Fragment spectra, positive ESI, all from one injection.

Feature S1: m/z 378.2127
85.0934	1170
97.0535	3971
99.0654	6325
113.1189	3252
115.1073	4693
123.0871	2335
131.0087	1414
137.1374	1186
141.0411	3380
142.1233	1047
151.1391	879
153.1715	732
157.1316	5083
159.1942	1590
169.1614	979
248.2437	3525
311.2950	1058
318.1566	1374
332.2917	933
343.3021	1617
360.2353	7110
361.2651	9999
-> Best ion formula, uncertain: C17H32NO8+. A better scan would help confirm this. RT 0.6 min.

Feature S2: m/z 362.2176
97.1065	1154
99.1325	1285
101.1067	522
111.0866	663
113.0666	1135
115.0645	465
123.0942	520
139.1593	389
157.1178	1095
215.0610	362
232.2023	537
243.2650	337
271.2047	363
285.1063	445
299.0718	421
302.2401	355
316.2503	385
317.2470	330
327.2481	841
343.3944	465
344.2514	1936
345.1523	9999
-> The ion is C17H32NO7+. A better scan would help confirm this. Much of the strong signal is not assigned to this ion. RT 0.6 min.

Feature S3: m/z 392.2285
97.0648	9999 (C6H9O+)
99.0438	9944 (C5H7O2+)
100.9998	1252
101.0597	3835 (C5H9O2+)
107.0859	1658 (C8H11+)
109.1018	1440 (C8H13+)
111.0439	2263 (C6H7O2+)
111.0798	2978 (C7H11O+)
113.0595	6250 (C6H9O2+)
115.0753	4847 (C6H11O2+)
123.0807	2966 (C8H11O+)
125.0596	2292 (C7H9O2+)
127.0750	1515 (C7H11O2+)
131.0706	3122 (C6H11O3+)
141.0912	2415 (C8H13O2+)
149.0242	2645 (C8H5O3+)
150.0268	1582
157.0860	2698 (C8H13O3+)
169.0865	1969 (C9H13O3+)
215.1226	1443
225.7509	1222
374.2414	1488
-> Best ion formula, uncertain: C18H34NO8+. RT 0.7 min.

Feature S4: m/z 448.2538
95.0851	1510 (C7H11+)
97.0647	9999 (C6H9O+)
99.0441	7006 (C5H7O2+)
101.0596	4455 (C5H9O2+)
109.0649	3830 (C7H9O+)
109.1004	822 (C8H13+)
111.0441	1737 (C6H7O2+)
111.0804	2863 (C7H11O+)
113.0597	5898 (C6H9O2+)
115.0754	8798 (C6H11O2+)
123.0807	3850 (C8H11O+)
125.0603	1915 (C7H9O2+)
127.0756	1728 (C7H11O2+)
131.0707	3693 (C6H11O3+)
139.0758	918 (C8H11O2+)
141.0911	2325 (C8H13O2+)
153.0919	896 (C9H13O2+)
157.0861	1987 (C8H13O3+)
169.0864	8827 (C9H13O3+)
187.0973	992 (C9H15O4+)
318.1909	1504 (C15H28NO6+)
434.0435	817
-> Best ion formula, uncertain: C21H38NO9+. RT 0.7 min.

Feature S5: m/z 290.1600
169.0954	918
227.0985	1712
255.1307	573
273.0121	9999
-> The ion is C13H24NO6+. A better scan would help confirm this. Much of the strong signal is not assigned to this ion. RT 0.8 min.

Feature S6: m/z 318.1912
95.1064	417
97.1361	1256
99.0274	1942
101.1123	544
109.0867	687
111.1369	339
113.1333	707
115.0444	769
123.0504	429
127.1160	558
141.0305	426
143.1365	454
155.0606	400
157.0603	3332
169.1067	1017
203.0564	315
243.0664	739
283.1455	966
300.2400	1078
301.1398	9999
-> The ion is C15H28NO6+. A better scan would help confirm this. Much of the strong signal is not assigned to this ion. RT 0.9 min.

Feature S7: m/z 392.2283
97.0647	9999 (C6H9O+)
99.0439	8522 (C5H7O2+)
99.0799	1548 (C6H11O+)
101.0596	3722 (C5H9O2+)
111.0438	2954 (C6H7O2+)
111.0802	2199 (C7H11O+)
113.0598	6887 (C6H9O2+)
115.0753	6719 (C6H11O2+)
118.1497	1310
123.0804	3462 (C8H11O+)
125.0593	2343 (C7H9O2+)
125.0964	1628 (C8H13O+)
127.0751	2526 (C7H11O2+)
131.0706	3362 (C6H11O3+)
141.0915	2588 (C8H13O2+)
149.0244	2221 (C8H5O3+)
150.0264	1619
171.1023	1244 (C9H15O3+)
225.9137	1256
241.8321	1543
262.9028	1256
374.2666	1777
-> Best ion formula, uncertain: C18H34NO8+. RT 0.9 min.

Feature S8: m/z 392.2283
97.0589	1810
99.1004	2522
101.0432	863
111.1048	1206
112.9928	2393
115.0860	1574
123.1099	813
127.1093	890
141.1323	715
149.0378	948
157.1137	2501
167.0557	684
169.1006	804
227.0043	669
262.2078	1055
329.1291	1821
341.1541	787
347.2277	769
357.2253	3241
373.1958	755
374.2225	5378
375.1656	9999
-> By mass alone: 169.1006 C13H13+, 115.0860 C5H11N2O+. RT 0.9 min.

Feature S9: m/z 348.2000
97.0648	4886 (C6H9O+)
99.0437	9642 (C5H7O2+)
101.0595	7676 (C5H9O2+)
109.0646	4434 (C7H9O+)
111.0444	3521 (C6H7O2+)
111.0808	3327 (C7H11O+)
113.0599	9999 (C6H9O2+)
115.0755	4187 (C6H11O2+)
123.0807	4096 (C8H11O+)
125.0607	2217 (C7H9O2+)
127.0752	6863 (C7H11O2+)
137.0964	2671 (C9H13O+)
139.0759	1995 (C8H11O2+)
145.0494	2881 (C6H9O4+)
157.0862	3572 (C8H13O3+)
167.0704	2200 (C9H11O3+)
169.0863	7941 (C9H13O3+)
185.0816	2931 (C9H13O4+)
225.1133	3747
229.1427	3430 (C12H21O4+)
234.1110	2120
330.2033	2771
-> Ion C16H30NO7+, likely [M+NH4]+ of C16H26O7; structure open. RT 1.0 min.

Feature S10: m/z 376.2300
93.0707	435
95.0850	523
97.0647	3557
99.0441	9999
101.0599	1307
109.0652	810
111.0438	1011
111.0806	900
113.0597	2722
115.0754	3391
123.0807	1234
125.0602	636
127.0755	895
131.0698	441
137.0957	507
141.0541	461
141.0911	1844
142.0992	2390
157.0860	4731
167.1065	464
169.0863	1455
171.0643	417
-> Candidate ion formulas, none certain: C16H35NNaO7+ (score 0.76, explains 100%). Top candidate: [M+Na]+ of C16H35NO7. Under C16H35NNaO7+: assigned ions: 169.0863 C9H13O3+, 167.1065 C10H15O2+, 157.0860 C8H13O3+, 141.0911 C8H13O2+, 141.0541 C7H9O3+, 137.0957 C9H13O+, 131.0698 C6H11O3+, 127.0755 C7H11O2+, 125.0602 C7H9O2+, 123.0807 C8H11O+, 115.0754 C6H11O2+, 113.0597 C6H9O2+, 111.0806 C7H11O+, 111.0438 C6H7O2+, 109.0652 C7H9O+, 101.0599 C5H9O2+, 99.0441 C5H7O2+, 97.0647 C6H9O+, 95.0850 C7H11+, 93.0707 C7H9+. RT 1.0 min.

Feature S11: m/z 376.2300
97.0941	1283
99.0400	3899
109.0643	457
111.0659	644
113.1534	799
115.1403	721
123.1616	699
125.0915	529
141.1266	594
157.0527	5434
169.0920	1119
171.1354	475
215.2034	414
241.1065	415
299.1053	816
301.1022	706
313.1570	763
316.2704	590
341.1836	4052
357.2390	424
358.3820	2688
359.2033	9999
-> Mass differences fit NH3 to 359.2033. By mass alone: 111.0659 C4H7N4+. RT 1.0 min.

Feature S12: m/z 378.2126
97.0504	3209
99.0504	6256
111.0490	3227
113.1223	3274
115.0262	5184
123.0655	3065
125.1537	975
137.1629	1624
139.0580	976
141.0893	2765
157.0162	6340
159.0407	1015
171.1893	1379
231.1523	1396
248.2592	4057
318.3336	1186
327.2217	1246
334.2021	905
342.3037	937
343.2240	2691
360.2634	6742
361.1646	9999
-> The ion is C17H32NO8+. A better scan would help confirm this. Much of the strong signal is not assigned to this ion. RT 1.1 min.

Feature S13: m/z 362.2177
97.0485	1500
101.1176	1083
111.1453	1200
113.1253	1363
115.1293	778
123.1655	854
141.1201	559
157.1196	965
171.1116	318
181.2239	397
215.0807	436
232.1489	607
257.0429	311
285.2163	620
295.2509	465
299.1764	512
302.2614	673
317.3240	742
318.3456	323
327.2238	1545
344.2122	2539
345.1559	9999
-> The ion is C17H32NO7+. A better scan would help confirm this. Much of the strong signal is not assigned to this ion. RT 1.1 min.

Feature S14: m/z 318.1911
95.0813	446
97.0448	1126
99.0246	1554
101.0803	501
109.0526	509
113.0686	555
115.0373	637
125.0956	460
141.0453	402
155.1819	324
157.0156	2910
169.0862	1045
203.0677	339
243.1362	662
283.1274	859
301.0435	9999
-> The ion is C15H28NO6+. A better scan would help confirm this. Much of the strong signal is not assigned to this ion. RT 1.1 min.

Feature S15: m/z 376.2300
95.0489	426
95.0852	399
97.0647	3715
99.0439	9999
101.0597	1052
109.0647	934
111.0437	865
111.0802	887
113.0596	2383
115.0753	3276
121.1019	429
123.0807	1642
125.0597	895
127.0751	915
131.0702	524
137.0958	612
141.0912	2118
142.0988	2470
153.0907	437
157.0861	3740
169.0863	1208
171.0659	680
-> Candidate ion formulas, none certain: C16H35NNaO7+ (score 0.76, explains 100%). Top candidate: [M+Na]+ of C16H35NO7. Under C16H35NNaO7+: main product ions: 171.0659 C8H11O4+, 169.0863 C9H13O3+, 157.0861 C8H13O3+, 153.0907 C9H13O2+, 141.0912 C8H13O2+, 137.0958 C9H13O+, 131.0702 C6H11O3+, 127.0751 C7H11O2+, 125.0597 C7H9O2+, 123.0807 C8H11O+, 121.1019 C9H13+, 115.0753 C6H11O2+, 113.0596 C6H9O2+, 111.0802 C7H11O+, 111.0437 C6H7O2+, 109.0647 C7H9O+, 101.0597 C5H9O2+, 99.0439 C5H7O2+, 97.0647 C6H9O+, 95.0489 C6H7O+. RT 1.1 min.

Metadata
Organism or sample type: Homo sapiens
Instrument: LTQ Velos ETD
Study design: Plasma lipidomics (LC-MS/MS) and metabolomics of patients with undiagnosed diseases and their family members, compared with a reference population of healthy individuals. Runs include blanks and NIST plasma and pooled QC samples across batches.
Material: blood plasma
Method: LC-MS/MS lipidomics, positive mode
Study: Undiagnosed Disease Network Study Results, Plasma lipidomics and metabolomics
